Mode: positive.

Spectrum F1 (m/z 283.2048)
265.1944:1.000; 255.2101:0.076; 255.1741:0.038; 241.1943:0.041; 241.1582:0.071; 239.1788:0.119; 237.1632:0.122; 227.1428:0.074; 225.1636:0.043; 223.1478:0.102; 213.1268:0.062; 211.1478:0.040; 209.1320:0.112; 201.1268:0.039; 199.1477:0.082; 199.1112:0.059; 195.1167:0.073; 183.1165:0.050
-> Ion formula probably C20H27O+. Confidence 0.80. Retention time: 22.0 min.
Peaks: m/z 183.1165 C14H15+ (loss of C6H12O); m/z 195.1167 C15H15+ (loss of C5H12O); m/z 199.1112 C14H15O+ (loss of C6H12); m/z 199.1477 C15H19+ (loss of C5H8O); m/z 209.1320 C16H17+ (loss of C4H10O); m/z 211.1478 C16H19+ (loss of C4H8O); m/z 213.1268 C15H17O+ (loss of C5H10); m/z 223.1478 C17H19+ (loss of C3H8O); m/z 225.1636 C17H21+ (loss of C3H6O); m/z 227.1428 C16H19O+ (loss of C4H8); m/z 237.1632 C18H21+ (loss of C2H6O); m/z 239.1788 C18H23+ (loss of C2H4O); m/z 241.1582 C17H21O+ (loss of C3H6); m/z 241.1943 C18H25+ (loss of C2H2O); m/z 255.2101 C19H27+ (loss of CO); m/z 265.1944 C20H25+ (loss of H2O)

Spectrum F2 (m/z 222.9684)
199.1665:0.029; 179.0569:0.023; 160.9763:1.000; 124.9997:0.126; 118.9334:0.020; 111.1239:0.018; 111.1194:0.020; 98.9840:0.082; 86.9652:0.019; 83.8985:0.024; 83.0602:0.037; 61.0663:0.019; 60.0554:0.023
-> Ion formula probably C4H10Cl2O4P+. May be an in-source fragment. Confidence 0.71. Retention time: 16.7 min.

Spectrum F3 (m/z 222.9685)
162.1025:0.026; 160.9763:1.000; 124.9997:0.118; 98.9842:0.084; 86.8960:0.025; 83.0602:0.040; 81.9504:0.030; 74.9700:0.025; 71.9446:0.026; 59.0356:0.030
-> Ion formula probably C4H10Cl2O4P+. Confidence 0.71. Retention time: 21.8 min.
Structure candidates for C4H9Cl2O4P [M+H]+, most likely first: Bis(2-chloroethyl) phosphate, O=P(O)(OCCCl)OCCCl 49%; not listed 51%

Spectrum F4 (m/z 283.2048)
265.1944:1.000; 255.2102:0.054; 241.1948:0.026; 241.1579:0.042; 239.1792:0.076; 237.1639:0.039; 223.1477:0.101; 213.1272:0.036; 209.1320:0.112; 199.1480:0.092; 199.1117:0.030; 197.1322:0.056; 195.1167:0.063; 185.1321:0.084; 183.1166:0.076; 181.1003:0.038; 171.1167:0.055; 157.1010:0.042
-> Ion formula probably C20H27O+. Confidence 0.80. Retention time: 27.5 min.
Peaks: m/z 157.1010 C12H13+ (loss of C8H14O); m/z 171.1167 C13H15+ (loss of C7H12O); m/z 183.1166 C14H15+ (loss of C6H12O); m/z 185.1321 C14H17+ (loss of C6H10O); m/z 195.1167 C15H15+ (loss of C5H12O); m/z 197.1322 C15H17+ (loss of C5H10O); m/z 199.1480 C15H19+ (loss of C5H8O); m/z 209.1320 C16H17+ (loss of C4H10O); m/z 223.1477 C17H19+ (loss of C3H8O); m/z 239.1792 C18H23+ (loss of C2H4O); m/z 241.1579 C17H21O+ (loss of C3H6); m/z 255.2102 C19H27+ (loss of CO); m/z 265.1944 C20H25+ (loss of H2O)

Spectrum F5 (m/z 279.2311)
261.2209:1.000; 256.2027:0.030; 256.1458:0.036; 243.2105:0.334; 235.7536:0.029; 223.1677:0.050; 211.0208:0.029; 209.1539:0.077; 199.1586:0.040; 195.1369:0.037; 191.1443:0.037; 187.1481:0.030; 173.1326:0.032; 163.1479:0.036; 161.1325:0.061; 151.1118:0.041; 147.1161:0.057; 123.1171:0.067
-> Ion formula probably C18H31O2+. Confidence 0.80. Retention time: 16.3 min.
Peaks: m/z 123.1171 C9H15+ (loss of C9H16O2); m/z 147.1161 C11H15+ (loss of C7H16O2); m/z 151.1118 C10H15O+ (loss of C8H16O); m/z 161.1325 C12H17+ (loss of C6H14O2); m/z 209.1539 C13H21O2+ (loss of C5H10); m/z 243.2105 C18H27+ (loss of 2 H2O); m/z 261.2209 C18H29O+ (loss of H2O)

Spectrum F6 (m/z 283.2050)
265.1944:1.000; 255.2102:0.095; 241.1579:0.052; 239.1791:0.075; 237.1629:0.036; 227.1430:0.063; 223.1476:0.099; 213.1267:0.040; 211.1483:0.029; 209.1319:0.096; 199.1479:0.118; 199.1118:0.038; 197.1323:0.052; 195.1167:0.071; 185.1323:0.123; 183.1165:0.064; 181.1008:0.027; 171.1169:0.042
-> Ion formula probably C20H27O+. Confidence 0.80. Retention time: 26.7 min.
Peaks: m/z 171.1169 C13H15+ (loss of C7H12O); m/z 183.1165 C14H15+ (loss of C6H12O); m/z 185.1323 C14H17+ (loss of C6H10O); m/z 195.1167 C15H15+ (loss of C5H12O); m/z 197.1323 C15H17+ (loss of C5H10O); m/z 199.1479 C15H19+ (loss of C5H8O); m/z 209.1319 C16H17+ (loss of C4H10O); m/z 213.1267 C15H17O+ (loss of C5H10); m/z 223.1476 C17H19+ (loss of C3H8O); m/z 227.1430 C16H19O+ (loss of C4H8); m/z 239.1791 C18H23+ (loss of C2H4O); m/z 241.1579 C17H21O+ (loss of C3H6); m/z 255.2102 C19H27+ (loss of CO); m/z 265.1944 C20H25+ (loss of H2O)

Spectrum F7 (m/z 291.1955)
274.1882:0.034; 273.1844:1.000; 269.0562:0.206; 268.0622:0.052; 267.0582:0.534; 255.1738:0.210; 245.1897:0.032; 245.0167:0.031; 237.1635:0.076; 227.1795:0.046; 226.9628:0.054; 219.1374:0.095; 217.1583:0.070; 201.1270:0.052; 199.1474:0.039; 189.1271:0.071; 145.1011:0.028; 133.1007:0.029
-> Likely formula C18H26O3 ([M+H]+, ion C18H27O3+). Confidence 0.84. Retention time: 16.2 min.
Peaks: m/z 189.1271 C13H17O+ (loss of C5H10O2); m/z 201.1270 C14H17O+ (loss of C4H10O2); m/z 217.1583 C15H21O+ (loss of C3H6O2); m/z 219.1374 C14H19O2+ (loss of C4H8O); m/z 227.1795 C17H23+ (loss of CH2O2 + H2O); m/z 237.1635 C18H21+ (loss of 3 H2O); m/z 255.1738 C18H23O+ (loss of 2 H2O); m/z 273.1844 C18H25O2+ (loss of H2O)
Structure candidates for C18H26O3 [M+H]+, most likely first: CC12CC(O)C3C4CCC(=O)C=C4CCC3C1CCC2O 5%; oxabolone, CC12CCC3C4CCC(=O)C(O)=C4CCC3C1CCC2O 5%; CC12CCC3C4CCC(=O)C=C4C(O)CC3C1CCC2O 4%; not listed 86%

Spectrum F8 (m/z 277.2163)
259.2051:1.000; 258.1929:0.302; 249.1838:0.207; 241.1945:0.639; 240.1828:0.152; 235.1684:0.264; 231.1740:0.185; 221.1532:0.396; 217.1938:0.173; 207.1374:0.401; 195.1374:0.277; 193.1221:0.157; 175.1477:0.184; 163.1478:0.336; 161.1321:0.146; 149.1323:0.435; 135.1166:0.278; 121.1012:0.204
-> Likely formula C18H28O2 ([M+H]+, ion C18H29O2+). Class: Fatty Acyls. Confidence 0.85. Retention time: 22.2 min.
Peaks: m/z 121.1012 C9H13+ (loss of C9H16O2); m/z 135.1166 C10H15+ (loss of C8H14O2); m/z 149.1323 C11H17+ (loss of C7H12O2); m/z 161.1321 C12H17+ (loss of C6H12O2); m/z 163.1478 C12H19+ (loss of C6H10O2); m/z 175.1477 C13H19+ (loss of C5H10O2); m/z 193.1221 C12H17O2+ (loss of C6H12); m/z 195.1374 C12H19O2+ (loss of C6H10); m/z 207.1374 C13H19O2+ (loss of C5H10); m/z 221.1532 C14H21O2+ (loss of C4H8); m/z 231.1740 C16H23O+ (loss of C2H6O); m/z 235.1684 C15H23O2+ (loss of C3H6); m/z 241.1945 C18H25+ (loss of 2 H2O); m/z 259.2051 C18H27O+ (loss of H2O)

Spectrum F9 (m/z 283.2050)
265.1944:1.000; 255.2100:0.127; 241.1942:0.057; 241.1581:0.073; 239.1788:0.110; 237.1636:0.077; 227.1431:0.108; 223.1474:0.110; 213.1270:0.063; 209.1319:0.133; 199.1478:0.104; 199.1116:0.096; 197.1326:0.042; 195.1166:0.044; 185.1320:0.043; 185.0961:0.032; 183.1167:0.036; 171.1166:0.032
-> Ion formula probably C20H27O+. Confidence 0.80. Retention time: 22.6 min.
Peaks: m/z 185.1320 C14H17+ (loss of C6H10O); m/z 195.1166 C15H15+ (loss of C5H12O); m/z 197.1326 C15H17+ (loss of C5H10O); m/z 199.1116 C14H15O+ (loss of C6H12); m/z 199.1478 C15H19+ (loss of C5H8O); m/z 209.1319 C16H17+ (loss of C4H10O); m/z 213.1270 C15H17O+ (loss of C5H10); m/z 223.1474 C17H19+ (loss of C3H8O); m/z 227.1431 C16H19O+ (loss of C4H8); m/z 237.1636 C18H21+ (loss of C2H6O); m/z 239.1788 C18H23+ (loss of C2H4O); m/z 241.1581 C17H21O+ (loss of C3H6); m/z 241.1942 C18H25+ (loss of C2H2O); m/z 255.2100 C19H27+ (loss of CO); m/z 265.1944 C20H25+ (loss of H2O)

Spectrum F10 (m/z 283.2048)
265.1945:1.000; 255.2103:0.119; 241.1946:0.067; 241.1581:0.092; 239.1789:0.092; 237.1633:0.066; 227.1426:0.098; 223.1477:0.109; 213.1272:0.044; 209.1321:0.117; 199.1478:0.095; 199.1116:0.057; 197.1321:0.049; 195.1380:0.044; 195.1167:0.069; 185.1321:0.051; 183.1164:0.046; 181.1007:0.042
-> Ion formula probably C20H27O+. Confidence 0.80. Retention time: 21.4 min.
Peaks: m/z 181.1007 C14H13+ (loss of C6H14O); m/z 183.1164 C14H15+ (loss of C6H12O); m/z 185.1321 C14H17+ (loss of C6H10O); m/z 195.1167 C15H15+ (loss of C5H12O); m/z 197.1321 C15H17+ (loss of C5H10O); m/z 199.1116 C14H15O+ (loss of C6H12); m/z 199.1478 C15H19+ (loss of C5H8O); m/z 209.1321 C16H17+ (loss of C4H10O); m/z 213.1272 C15H17O+ (loss of C5H10); m/z 223.1477 C17H19+ (loss of C3H8O); m/z 227.1426 C16H19O+ (loss of C4H8); m/z 237.1633 C18H21+ (loss of C2H6O); m/z 239.1789 C18H23+ (loss of C2H4O); m/z 241.1581 C17H21O+ (loss of C3H6); m/z 241.1946 C18H25+ (loss of C2H2O); m/z 255.2103 C19H27+ (loss of CO); m/z 265.1945 C20H25+ (loss of H2O)

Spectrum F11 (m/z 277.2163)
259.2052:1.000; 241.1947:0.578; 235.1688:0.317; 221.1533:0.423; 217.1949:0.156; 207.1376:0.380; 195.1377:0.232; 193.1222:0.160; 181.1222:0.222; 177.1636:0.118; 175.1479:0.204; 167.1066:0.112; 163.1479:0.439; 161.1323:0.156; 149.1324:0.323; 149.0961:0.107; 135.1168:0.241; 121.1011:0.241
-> A weak lead: FA 18:4, C18H28O2, [M+H]+. Confidence 0.51. Retention time: 28.0 min.
Peaks: m/z 121.1011 C9H13+ (loss of C9H16O2); m/z 135.1168 C10H15+ (loss of C8H14O2); m/z 149.0961 C10H13O+ (loss of C8H16O); m/z 149.1324 C11H17+ (loss of C7H12O2); m/z 161.1323 C12H17+ (loss of C6H12O2); m/z 163.1479 C12H19+ (loss of C6H10O2); m/z 167.1066 C10H15O2+ (loss of C8H14); m/z 175.1479 C13H19+ (loss of C5H10O2); m/z 177.1636 C13H21+ (loss of C5H8O2); m/z 181.1222 C11H17O2+ (loss of C7H12); m/z 193.1222 C12H17O2+ (loss of C6H12); m/z 195.1377 C12H19O2+ (loss of C6H10); m/z 207.1376 C13H19O2+ (loss of C5H10); m/z 217.1949 C16H25+ (loss of C2H4O2); m/z 221.1533 C14H21O2+ (loss of C4H8); m/z 235.1688 C15H23O2+ (loss of C3H6); m/z 241.1947 C18H25+ (loss of 2 H2O); m/z 259.2052 C18H27O+ (loss of H2O)

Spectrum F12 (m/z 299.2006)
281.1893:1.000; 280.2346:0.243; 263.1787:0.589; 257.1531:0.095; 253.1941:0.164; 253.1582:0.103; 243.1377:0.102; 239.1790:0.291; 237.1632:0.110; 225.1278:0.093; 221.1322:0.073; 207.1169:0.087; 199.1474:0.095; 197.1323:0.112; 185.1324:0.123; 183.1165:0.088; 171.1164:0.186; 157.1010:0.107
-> Ion formula probably C20H27O2+. This spectrum alone may not be enough to confirm it. Confidence 0.68. Retention time: 16.4 min.
Peaks: m/z 157.1010 C12H13+ (loss of C8H14O2); m/z 171.1164 C13H15+ (loss of C7H12O2); m/z 183.1165 C14H15+ (loss of C6H12O2); m/z 185.1324 C14H17+ (loss of C6H10O2); m/z 197.1323 C15H17+ (loss of C5H10O2); m/z 199.1474 C15H19+ (loss of C5H8O2); m/z 221.1322 C17H17+ (loss of C3H10O2); m/z 225.1278 C16H17O+ (loss of C4H10O); m/z 237.1632 C18H21+ (loss of C2H6O2); m/z 239.1790 C18H23+ (loss of C2H4O2); m/z 243.1377 C16H19O2+ (loss of C4H8); m/z 253.1582 C18H21O+ (loss of C2H6O); m/z 253.1941 C19H25+ (loss of CH2O2); m/z 257.1531 C17H21O2+ (loss of C3H6); m/z 263.1787 C20H23+ (loss of 2 H2O); m/z 281.1893 C20H25O+ (loss of H2O)

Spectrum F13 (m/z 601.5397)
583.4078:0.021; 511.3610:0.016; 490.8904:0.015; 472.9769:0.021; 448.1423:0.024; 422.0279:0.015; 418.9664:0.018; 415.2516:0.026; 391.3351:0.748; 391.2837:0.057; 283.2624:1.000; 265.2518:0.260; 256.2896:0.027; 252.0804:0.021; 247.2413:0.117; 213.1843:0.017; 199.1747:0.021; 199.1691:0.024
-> Ion formula probably C36H73O6+. Confidence 0.66. Retention time: 26.4 min.
Peaks: m/z 247.2413 C18H31+; m/z 265.2518 C18H33O+; m/z 283.2624 C18H35O2+

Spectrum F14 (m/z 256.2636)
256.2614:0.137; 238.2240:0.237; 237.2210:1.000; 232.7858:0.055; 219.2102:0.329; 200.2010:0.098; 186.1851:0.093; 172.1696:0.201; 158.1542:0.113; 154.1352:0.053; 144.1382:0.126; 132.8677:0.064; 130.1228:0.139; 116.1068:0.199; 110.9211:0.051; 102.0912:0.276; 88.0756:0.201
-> Likely formula C16H33NO ([M+H]+, ion C16H34NO+). Much of the strong signal is not assigned to this ion. Retention time: 30.5 min.

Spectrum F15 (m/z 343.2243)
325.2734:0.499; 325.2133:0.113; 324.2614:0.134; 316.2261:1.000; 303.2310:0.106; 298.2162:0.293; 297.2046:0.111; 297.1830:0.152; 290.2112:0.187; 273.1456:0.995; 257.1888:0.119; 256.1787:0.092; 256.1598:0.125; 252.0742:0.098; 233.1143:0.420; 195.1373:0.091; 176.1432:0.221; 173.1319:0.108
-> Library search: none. Formula: undetermined. Neutral losses: H2O to 325.2133, C2H6O to 297.1830. Retention time: 25.8 min.

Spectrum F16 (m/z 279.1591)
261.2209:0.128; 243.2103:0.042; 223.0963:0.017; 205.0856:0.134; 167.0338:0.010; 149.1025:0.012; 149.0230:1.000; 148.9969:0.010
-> Likely formula C16H22O4 ([M+H]+, ion C16H23O4+). Class: Benzene and substituted derivatives. Confidence 0.97. Retention time: 24.9 min.
Peaks: m/z 149.0230 C8H5O3+ (loss of C8H18O); m/z 205.0856 C12H13O3+ (loss of C4H10O)
Structure candidates for C16H22O4 [M+H]+, most likely first: Dibutyl phthalate, CCCCOC(=O)c1ccccc1C(=O)OCCCC 30%; Diisobutyl phthalate, CC(C)COC(=O)c1ccccc1C(=O)OCC(C)C 17%; not listed 53%

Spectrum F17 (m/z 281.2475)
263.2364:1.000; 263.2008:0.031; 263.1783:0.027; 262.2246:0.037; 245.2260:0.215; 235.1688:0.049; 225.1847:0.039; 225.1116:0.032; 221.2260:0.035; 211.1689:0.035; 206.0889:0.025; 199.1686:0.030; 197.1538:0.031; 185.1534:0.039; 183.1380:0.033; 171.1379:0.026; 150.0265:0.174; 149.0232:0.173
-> Ion formula probably C18H33O2+. Confidence 0.80. Retention time: 25.2 min.
Peaks: m/z 245.2260 C18H29+ (loss of 2 H2O); m/z 263.2364 C18H31O+ (loss of H2O)

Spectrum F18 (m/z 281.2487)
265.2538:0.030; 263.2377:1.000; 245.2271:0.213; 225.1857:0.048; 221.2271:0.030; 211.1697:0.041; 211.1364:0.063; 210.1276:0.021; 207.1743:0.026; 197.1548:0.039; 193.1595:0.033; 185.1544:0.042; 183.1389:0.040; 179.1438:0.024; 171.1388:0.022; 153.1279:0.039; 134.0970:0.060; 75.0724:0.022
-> Likely formula C18H32O2 ([M+H]+, ion C18H33O2+). Confidence 0.73. Retention time: 31.1 min.
Peaks: m/z 185.1544 C11H21O2+ (loss of C7H12); m/z 211.1697 C13H23O2+ (loss of C5H10); m/z 225.1857 C14H25O2+ (loss of C4H8); m/z 245.2271 C18H29+ (loss of 2 H2O); m/z 263.2377 C18H31O+ (loss of H2O)

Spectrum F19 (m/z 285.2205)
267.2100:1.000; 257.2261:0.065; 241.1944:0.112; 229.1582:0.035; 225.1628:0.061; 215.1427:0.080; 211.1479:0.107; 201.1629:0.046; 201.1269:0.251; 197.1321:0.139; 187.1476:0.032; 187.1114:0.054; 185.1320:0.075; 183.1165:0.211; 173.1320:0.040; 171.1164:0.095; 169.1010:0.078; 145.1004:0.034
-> Ion formula probably C20H29O+. Confidence 0.82. Retention time: 28.5 min.
Peaks: m/z 169.1010 C13H13+ (loss of C7H16O); m/z 171.1164 C13H15+ (loss of C7H14O); m/z 183.1165 C14H15+ (loss of C6H14O); m/z 185.1320 C14H17+ (loss of C6H12O); m/z 187.1114 C13H15O+ (loss of C7H14); m/z 197.1321 C15H17+ (loss of C5H12O); m/z 201.1269 C14H17O+ (loss of C6H12); m/z 201.1629 C15H21+ (loss of C5H8O); m/z 211.1479 C16H19+ (loss of C4H10O); m/z 215.1427 C15H19O+ (loss of C5H10); m/z 225.1628 C17H21+ (loss of C3H8O); m/z 241.1944 C18H25+ (loss of C2H4O); m/z 257.2261 C19H29+ (loss of CO); m/z 267.2100 C20H27+ (loss of H2O)

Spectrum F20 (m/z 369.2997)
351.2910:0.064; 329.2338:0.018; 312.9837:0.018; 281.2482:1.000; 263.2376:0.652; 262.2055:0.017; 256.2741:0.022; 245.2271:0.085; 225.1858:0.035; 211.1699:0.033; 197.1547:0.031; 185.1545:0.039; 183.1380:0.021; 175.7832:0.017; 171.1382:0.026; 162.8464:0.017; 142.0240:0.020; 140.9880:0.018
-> Likely formula C22H40O4 ([M+H]+, ion C22H41O4+). Confidence 0.83. Retention time: 31.1 min.
Peaks: m/z 263.2376 C18H31O+ (loss of C4H10O3); m/z 281.2482 C18H33O2+ (loss of C4H8O2)
Structure candidates for C22H40O4 [M+H]+, most likely first: 12-butanoyloxyoctadec-9-enoic acid, CCCCCCC(CC=CCCCCCCCC(=O)O)OC(=O)CCC 12%; 12-(2-methylpropanoyloxy)octadec-9-enoic acid, CCCCCCC(CC=CCCCCCCCC(=O)O)OC(=O)C(C)C 5%; 8-butanoyloxyoctadec-9-enoic acid, CCCCCCCCC=CC(CCCCCCC(=O)O)OC(=O)CCC 5%; not listed 78%

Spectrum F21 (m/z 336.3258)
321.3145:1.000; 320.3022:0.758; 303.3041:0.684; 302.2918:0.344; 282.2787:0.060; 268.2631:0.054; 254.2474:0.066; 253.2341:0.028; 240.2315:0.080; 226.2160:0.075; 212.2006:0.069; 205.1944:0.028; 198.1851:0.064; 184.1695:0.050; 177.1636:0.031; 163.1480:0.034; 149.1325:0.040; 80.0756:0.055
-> Ion formula probably C22H42NO+. Retention time: 27.8 min.

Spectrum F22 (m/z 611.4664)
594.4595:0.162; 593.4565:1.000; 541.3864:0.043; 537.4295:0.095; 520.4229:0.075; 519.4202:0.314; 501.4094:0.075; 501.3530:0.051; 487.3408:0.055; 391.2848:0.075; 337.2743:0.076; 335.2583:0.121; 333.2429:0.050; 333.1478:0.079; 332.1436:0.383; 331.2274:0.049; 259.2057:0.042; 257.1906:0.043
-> Ion formula probably C39H63O5+. Confidence 0.65. Retention time: 28.6 min.
Peaks: m/z 257.1906 C18H25O+; m/z 259.2057 C18H27O+; m/z 331.2274 C21H31O3+; m/z 333.2429 C21H33O3+; m/z 335.2583 C21H35O3+; m/z 337.2743 C21H37O3+; m/z 391.2848 C24H39O4+; m/z 487.3408 C30H47O5+ (loss of C9H16); m/z 501.4094 C36H53O+ (loss of C3H10O4); m/z 519.4202 C36H55O2+ (loss of C3H8O3); m/z 537.4295 C36H57O3+ (loss of C3H6O2); m/z 593.4565 C39H61O4+ (loss of H2O)

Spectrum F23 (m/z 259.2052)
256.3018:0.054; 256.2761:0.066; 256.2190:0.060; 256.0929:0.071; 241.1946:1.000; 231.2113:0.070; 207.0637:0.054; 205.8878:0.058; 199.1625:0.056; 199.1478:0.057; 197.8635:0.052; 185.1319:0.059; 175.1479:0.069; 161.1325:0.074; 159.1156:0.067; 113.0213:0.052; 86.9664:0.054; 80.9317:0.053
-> Ion formula probably C18H27O+. May be an in-source fragment. Confidence 0.79. Retention time: 28.1 min.
Peaks: m/z 161.1325 C12H17+ (loss of C6H10O); m/z 175.1479 C13H19+ (loss of C5H8O); m/z 185.1319 C14H17+ (loss of C4H10O); m/z 199.1478 C15H19+ (loss of C3H8O); m/z 231.2113 C17H27+ (loss of CO); m/z 241.1946 C18H25+ (loss of H2O)

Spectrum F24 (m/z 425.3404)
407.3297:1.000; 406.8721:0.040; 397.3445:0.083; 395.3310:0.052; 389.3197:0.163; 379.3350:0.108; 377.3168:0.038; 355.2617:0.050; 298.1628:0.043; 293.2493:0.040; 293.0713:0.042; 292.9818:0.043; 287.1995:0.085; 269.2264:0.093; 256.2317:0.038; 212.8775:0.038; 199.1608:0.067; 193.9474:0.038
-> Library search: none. Ranked ion formulas (unconfirmed): C29H45O2+, score 0.86. If C29H45O2+: main product ions: 407.3297 C29H43O+, 395.3310 C28H43O+, 389.3197 C29H41+, 379.3350 C28H43+, 269.2264 C20H29+. Neutral losses: H2O to 407.3297, 2 H2O to 389.3197, CH2O2 to 379.3350. Retention time: 28.0 min.

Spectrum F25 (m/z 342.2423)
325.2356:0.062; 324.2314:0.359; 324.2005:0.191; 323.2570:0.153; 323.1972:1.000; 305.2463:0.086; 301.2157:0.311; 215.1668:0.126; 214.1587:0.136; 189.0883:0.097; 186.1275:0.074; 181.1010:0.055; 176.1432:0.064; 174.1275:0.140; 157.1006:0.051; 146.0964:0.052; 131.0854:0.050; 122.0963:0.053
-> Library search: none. Formula: undetermined. Neutral losses: H2O to 324.2314. By mass alone: 174.1275 C12H16N+, 146.0964 C10H12N+, 122.0963 C8H12N+. Retention time: 22.5 min.

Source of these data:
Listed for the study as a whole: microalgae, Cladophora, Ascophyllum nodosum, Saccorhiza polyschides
Mass spectrometer: LTQ Orbitrap
Preparation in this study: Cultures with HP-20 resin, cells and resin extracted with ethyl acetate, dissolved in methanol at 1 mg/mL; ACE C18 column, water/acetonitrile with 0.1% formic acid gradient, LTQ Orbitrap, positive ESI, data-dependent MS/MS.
Run details: extract: ethyl acetate
Project: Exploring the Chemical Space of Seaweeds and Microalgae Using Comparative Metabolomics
